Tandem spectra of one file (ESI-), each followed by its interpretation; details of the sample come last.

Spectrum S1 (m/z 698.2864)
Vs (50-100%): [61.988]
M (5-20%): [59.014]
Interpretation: Fragments with one fitting formula: 59.014 C2H3O2-. Collision energy 27.5.

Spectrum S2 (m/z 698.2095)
Vs (50-100%): [164.072 [C9H10NO2-], 206.082 [C11H12NO3-]]
S (20-50%): [147.045 [C9H7O2-]]
M (5-20%): [58.030 [C2H4NO-], 70.030 [C3H4NO-], 91.055 [C7H7-]]
Interpretation: Tentative composition C34H36NO15-. Estimated probability 0.66. Collision energy 27.5.

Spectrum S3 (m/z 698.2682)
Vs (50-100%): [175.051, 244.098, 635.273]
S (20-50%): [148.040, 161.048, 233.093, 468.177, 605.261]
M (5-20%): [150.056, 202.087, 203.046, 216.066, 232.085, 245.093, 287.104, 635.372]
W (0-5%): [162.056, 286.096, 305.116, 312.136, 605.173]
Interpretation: No annotation. Collision energy 27.5.

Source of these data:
Species named by the depositors: Selaginella moellendorffii
Acquired on: Q Exactive
Title: Reference metabolome of Selaginella moellendorffii, several tissues, redundant spectra removed
